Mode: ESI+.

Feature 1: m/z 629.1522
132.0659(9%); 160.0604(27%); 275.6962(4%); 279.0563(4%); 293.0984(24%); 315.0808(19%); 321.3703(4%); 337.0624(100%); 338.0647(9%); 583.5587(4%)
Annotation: Small ions: 160.0604 C6H10NO4+, 132.0659 C5H10NO3+. tR 78 s.

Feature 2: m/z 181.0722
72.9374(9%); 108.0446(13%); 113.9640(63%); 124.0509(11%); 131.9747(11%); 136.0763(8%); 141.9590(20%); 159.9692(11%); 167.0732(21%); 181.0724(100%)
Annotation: Ion formula probably C7H9N4O2+. Much of the strong signal is not assigned to this ion. tR 78 s.

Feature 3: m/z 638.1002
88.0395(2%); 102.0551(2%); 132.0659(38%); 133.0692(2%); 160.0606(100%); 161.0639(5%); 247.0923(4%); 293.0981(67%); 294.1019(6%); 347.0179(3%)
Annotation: Small ions: 160.0606 C6H10NO4+, 132.0659 C5H10NO3+. tR 78 s.

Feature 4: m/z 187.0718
56.0500(18%) C3H6N+ loss of C4H5NO4; 58.0657(12%) C3H8N+ loss of C4H3NO4; 70.0655(4%) C4H8N+ loss of C3H3NO4; 102.0551(100%) C4H8NO2+ loss of C3H3NO2; 114.0552(5%) C5H8NO2+ loss of C2H3NO2; 130.0742(4%); 132.0659(4%) C5H10NO3+ loss of C2HNO; 143.0819(12%) C6H11N2O2+ loss of CO2; 160.0606(4%); 187.0719(71%) precursor
Annotation: Ion formula probably C7H11N2O4+. tR 79 s.
Possible structures for C7H11N2O4 [M]+ (probability): O=C(O)C[N+]1(CC(=O)O)C=NCC1, p=0.11; other, p=0.89

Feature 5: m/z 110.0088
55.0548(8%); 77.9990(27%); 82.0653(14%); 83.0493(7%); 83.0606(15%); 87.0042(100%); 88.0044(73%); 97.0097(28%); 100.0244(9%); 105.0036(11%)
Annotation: Reads as magnesium adduct ion (MgC3H4NO2+). tR 82 s.

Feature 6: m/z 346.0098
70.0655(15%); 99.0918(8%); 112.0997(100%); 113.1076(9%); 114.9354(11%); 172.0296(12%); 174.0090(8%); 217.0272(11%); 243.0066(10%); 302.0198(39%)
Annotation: Neutral losses: CO2 to 302.0198. Small ions: 113.1076 C6H13N2+, 99.0918 C5H11N2+, 70.0655 C4H8N+. Often a marker: 70.0655 (proline immonium); isomers are possible. tR 82 s.

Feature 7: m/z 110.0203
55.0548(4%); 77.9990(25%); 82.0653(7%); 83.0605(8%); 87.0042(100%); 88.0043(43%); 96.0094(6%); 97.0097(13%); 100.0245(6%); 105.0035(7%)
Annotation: Reads as magnesium adduct ion (MgC2H4N3O+). tR 86 s.

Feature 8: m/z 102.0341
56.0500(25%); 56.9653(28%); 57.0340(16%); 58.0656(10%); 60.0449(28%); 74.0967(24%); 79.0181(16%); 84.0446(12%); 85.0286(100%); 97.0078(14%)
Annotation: Not annotated. tR 87 s.

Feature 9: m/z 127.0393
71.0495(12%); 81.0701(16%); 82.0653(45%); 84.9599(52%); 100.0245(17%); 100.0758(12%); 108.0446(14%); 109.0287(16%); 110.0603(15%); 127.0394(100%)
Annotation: Ion formula probably C6H7O3+. This scan alone may not settle the call. Much of the strong signal is not assigned to this ion. tR 87 s.

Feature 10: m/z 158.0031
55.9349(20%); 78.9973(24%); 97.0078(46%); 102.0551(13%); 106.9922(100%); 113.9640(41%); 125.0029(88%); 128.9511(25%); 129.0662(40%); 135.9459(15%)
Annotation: Reads as iron adduct ion (FeC5H10O2+). This scan alone may not settle the call. tR 88 s.

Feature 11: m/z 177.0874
56.0500(27%) C3H6N+ loss of C3H7NO4; 102.0551(100%) C4H8NO2+ from *CCNCC(=O)O; 103.0584(4%); 128.9512(4%); 131.0820(7%) C5H11N2O2+ loss of CH2O2; 132.0660(2%); 159.0765(4%) C6H11N2O3+ loss of H2O; 160.0606(3%); 177.0874(11%) precursor
Annotation: [M+H]+ of C6H12N2O4, probably Ethylenediaminediacetic acid, O=C(O)CNCCNCC(=O)O. tR 90 s.
Possible structures for C6H12N2O4 [M+H]+ (probability): Ethylenediaminediacetic acid, O=C(O)CNCCNCC(=O)O, p=0.72; 2-[2-aminoethyl(carboxymethyl)amino]acetic acid, NCCN(CC(=O)O)CC(=O)O, p=0.11; other, p=0.17

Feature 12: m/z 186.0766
56.0500(19%) C3H6N+ loss of C5H6O4; 58.0656(11%) C3H8N+ loss of C5H4O4; 70.0655(4%) C4H8N+ loss of C4H4O4; 102.0551(100%) C4H8NO2+ loss of C4H4O2; 114.0552(4%); 118.0653(5%); 130.0741(4%); 143.0819(8%); 144.0811(5%); 146.0604(27%)
Annotation: Ion formula probably C8H12NO4+. tR 92 s.

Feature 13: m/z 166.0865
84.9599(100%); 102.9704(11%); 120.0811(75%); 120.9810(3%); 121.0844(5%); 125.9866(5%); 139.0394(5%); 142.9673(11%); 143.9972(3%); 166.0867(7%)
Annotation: [M+H]+ of C9H11NO2, probably Phenylalanine, NC(Cc1ccccc1)C(=O)O. Much of the strong signal is not assigned to this ion. tR 93 s.

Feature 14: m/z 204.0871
60.0449(82%) C2H6NO+ loss of C6H8O4; 72.0447(12%) C3H6NO+ loss of C5H8O4; 85.0286(31%) C4H5O2+ loss of C4H9NO3; 102.0551(13%) C4H8NO2+ loss of C4H6O3; 109.0650(27%) C7H9O+ loss of CH5NO4; 123.0807(12%); 130.0503(64%) C5H8NO3+ loss of C3H6O2; 146.0604(100%); 169.0863(21%); 188.0710(81%)
Annotation: Ion formula probably C8H14NO5+. This scan alone may not settle the call. tR 94 s.
Possible structures (probability): CC1=NC2C(O1)OC(CO)C(O)C2O as [M+H]+, p=0.05; N-Acetyl-glucopyranosylamine, CC(=O)NC1OC(CO)C(O)C(O)C1O as [M+H-H2O]+, p=0.05; N-acetylglucosamine, CC(=O)NC1C(O)OC(CO)C(O)C1O as [M+H-H2O]+, p=0.03; other, p=0.87

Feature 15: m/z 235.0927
56.0500(22%) C3H6N+ loss of C5H9NO6; 102.0551(100%) C4H8NO2+ from *CCNCC(=O)O; 103.0584(5%); 114.0552(3%); 132.0659(29%) C5H10NO3+ loss of C3H5NO3; 143.0818(3%); 160.0605(35%) C6H10NO4+ from *CCN(CC(=O)O)CC(=O)O; 189.0874(21%) C7H13N2O4+ loss of CH2O2; 217.0820(15%) C8H13N2O5+ loss of H2O; 235.0926(28%) precursor
Annotation: [M+H]+ of C8H14N2O6, probably Ethylenediaminetriacetic acid, O=C(O)CNCCN(CC(=O)O)CC(=O)O. Likely class: Carboxylic acids and derivatives. tR 96 s.
Possible structures for C8H14N2O6 [M+H]+ (probability): Ethylenediaminetriacetic acid, O=C(O)CNCCN(CC(=O)O)CC(=O)O, p=0.71; other, p=0.29

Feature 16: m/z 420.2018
91.8889(4%); 133.0651(5%) C9H9O+; 199.1123(16%) C14H15O+; 201.1279(26%) C14H17O+; 215.1431(4%); 240.9549(3%); 244.1697(100%) C16H22NO+ loss of C6H8O6; 245.1732(22%); 349.0957(3%); 420.2019(85%) precursor
Annotation: Tentatively O=C(O)C1OC(Oc2ccc3c(c2)C24CCCCC2C(C3)NCC4)C(O)C(O)C1O or a related isomer (C22H29NO7, [M+H]+). Likely class: Morphinans. tR 98 s.
Possible structures for C22H29NO7 [M+H]+ (probability): O=C(O)C1OC(Oc2ccc3c(c2)C24CCCCC2C(C3)NCC4)C(O)C(O)C1O, p=0.66; O=C(O)C1OC(Oc2ccc3c(c2)C24CCNC(CC2)CC4CC3)C(O)C(O)C1O, p=0.04; other, p=0.30

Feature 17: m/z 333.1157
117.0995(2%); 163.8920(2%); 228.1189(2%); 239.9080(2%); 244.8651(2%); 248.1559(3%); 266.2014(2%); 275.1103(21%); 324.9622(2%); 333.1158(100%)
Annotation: Candidate ion formulas, none certain: C18H21O4S+, score 0.34. tR 98 s.

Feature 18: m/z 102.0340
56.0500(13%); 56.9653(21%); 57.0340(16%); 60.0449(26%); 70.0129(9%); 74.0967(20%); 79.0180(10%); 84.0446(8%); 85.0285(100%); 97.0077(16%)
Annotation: Not annotated. tR 99 s.

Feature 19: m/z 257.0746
57.0704(9%) C4H9+; 89.0595(5%) C4H9O2+ loss of C4H5N2NaO4; 91.8890(7%); 112.0997(8%); 117.0918(4%) C6H13O2+ loss of C2HN2NaO4; 167.0858(22%); 182.0971(12%); 239.0639(51%) C8H12N2NaO5+ loss of H2O; 243.0172(4%); 257.0746(100%) precursor
Annotation: Tentatively Ethylenediaminetriacetic acid, O=C(O)CNCCN(CC(=O)O)CC(=O)O (C8H14N2O6, [M+Na]+). Another ion of the same compound would help confirm this. tR 99 s.

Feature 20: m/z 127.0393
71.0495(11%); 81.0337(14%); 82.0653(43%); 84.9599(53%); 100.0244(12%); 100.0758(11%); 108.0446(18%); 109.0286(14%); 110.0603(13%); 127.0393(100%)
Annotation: Ion formula probably C6H7O3+. This scan alone may not settle the call. tR 100 s.

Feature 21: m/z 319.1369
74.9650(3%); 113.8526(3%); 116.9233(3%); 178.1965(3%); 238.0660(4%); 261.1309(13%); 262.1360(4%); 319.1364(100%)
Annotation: Ion formula probably C12H24NaO8+. This scan alone may not settle the call. tR 101 s.

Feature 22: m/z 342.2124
87.0442(18%) C4H7O2+; 89.0598(61%) C4H9O2+; 103.0391(100%) C4H7O3+; 112.0997(40%); 131.0708(18%) C6H11O3+; 133.0863(38%) C6H13O3+; 175.0967(17%) C8H15O4+ loss of C6H17NO4; 177.1126(21%) C8H17O4+ loss of C6H15NO4; 251.1493(18%) C11H23O6+ loss of C3H9NO2; 297.1549(78%) C12H25O8+ loss of C2H7N
Annotation: Tentatively CCOC(=O)COCCOCCOCCOCCOCCO or a related isomer (C14H28O8, [M+NH4]+). tR 101 s.
Possible structures for C14H28O8 [M+NH4]+ (probability): CCOC(=O)COCCOCCOCCOCCOCCO, p=0.42; other, p=0.58

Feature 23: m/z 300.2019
87.0443(2%); 89.0598(100%) C4H9O2+ from *CCOCCO; 90.0632(4%); 133.0863(51%) C6H13O3+ from *CCOCCOCCO; 134.0896(3%); 177.1125(14%); 195.1234(3%); 239.1492(3%); 283.1754(36%) C12H27O7+ loss of NH3; 284.1787(5%)
Annotation: [M+NH4]+ of C12H26O7, probably Hexaethylene glycol, OCCOCCOCCOCCOCCOCCO. tR 103 s.
Possible structures for C12H26O7 [M+NH4]+ (probability): Hexaethylene glycol, OCCOCCOCCOCCOCCOCCO, p=0.71; other, p=0.29

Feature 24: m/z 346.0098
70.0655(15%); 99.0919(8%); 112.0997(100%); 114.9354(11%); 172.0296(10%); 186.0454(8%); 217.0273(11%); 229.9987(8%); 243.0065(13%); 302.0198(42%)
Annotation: Neutral losses: CO2 to 302.0198. Small ions: 99.0919 C5H11N2+, 70.0655 C4H8N+. Often a marker: 70.0655 (proline immonium); isomers are possible. tR 103 s.

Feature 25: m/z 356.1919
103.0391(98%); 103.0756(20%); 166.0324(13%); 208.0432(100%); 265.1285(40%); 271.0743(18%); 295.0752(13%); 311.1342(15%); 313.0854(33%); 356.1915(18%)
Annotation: Neutral losses: C2H7N to 311.1342, C3H9NO2 to 265.1285. Small ions: 103.0756 C5H11O2+, 103.0391 C4H7O3+. tR 103 s.

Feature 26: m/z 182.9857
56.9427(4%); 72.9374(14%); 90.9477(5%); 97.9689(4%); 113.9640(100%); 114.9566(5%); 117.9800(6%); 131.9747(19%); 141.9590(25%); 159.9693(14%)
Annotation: Reads as inorganic or metal-containing ion. tR 103 s.

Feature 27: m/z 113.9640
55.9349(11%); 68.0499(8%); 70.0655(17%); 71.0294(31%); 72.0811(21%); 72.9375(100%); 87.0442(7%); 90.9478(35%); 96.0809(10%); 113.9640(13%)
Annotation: Reads as iron adduct ion (FeC2H4NO+). tR 106 s.

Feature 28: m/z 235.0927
56.0500(22%) C3H6N+ loss of C5H9NO6; 88.0394(3%); 102.0551(100%) C4H8NO2+ from *CCNCC(=O)O; 103.0585(5%); 132.0659(31%) C5H10NO3+ loss of C3H5NO3; 143.0818(3%); 160.0606(37%) C6H10NO4+ from *CCN(CC(=O)O)CC(=O)O; 189.0875(20%) C7H13N2O4+ loss of CH2O2; 217.0821(16%) C8H13N2O5+ loss of H2O; 235.0927(30%) precursor
Annotation: [M+H]+ of C8H14N2O6, probably Ethylenediaminetriacetic acid, O=C(O)CNCCN(CC(=O)O)CC(=O)O. tR 106 s.
Possible structures for C8H14N2O6 [M+H]+ (probability): Ethylenediaminetriacetic acid, O=C(O)CNCCN(CC(=O)O)CC(=O)O, p=0.71; other, p=0.29

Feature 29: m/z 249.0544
85.0285(2%); 110.0604(7%) C6H8NO+ loss of C2H5NO4S; 152.0708(100%) C8H10NO2+ from *Oc1ccc(NC(C)=O)cc1; 153.0741(11%); 232.0276(57%) C8H10NO5S+ loss of NH3; 233.0314(5%)
Annotation: [M+NH4]+ of C8H9NO5S, probably Paracetamol sulfate, CC(=O)Nc1ccc(OS(=O)(=O)O)cc1. tR 107 s.
Possible structures for C8H9NO5S [M+NH4]+ (probability): Paracetamol sulfate, CC(=O)Nc1ccc(OS(=O)(=O)O)cc1, p=0.85; other, p=0.15

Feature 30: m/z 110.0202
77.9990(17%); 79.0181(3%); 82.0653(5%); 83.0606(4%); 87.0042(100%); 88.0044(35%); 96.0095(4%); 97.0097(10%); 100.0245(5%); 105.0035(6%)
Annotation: Reads as magnesium adduct ion (MgC2H4N3O+). tR 108 s.

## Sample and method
Sample origin: Homo sapiens
Acquired on: Q Exactive
Study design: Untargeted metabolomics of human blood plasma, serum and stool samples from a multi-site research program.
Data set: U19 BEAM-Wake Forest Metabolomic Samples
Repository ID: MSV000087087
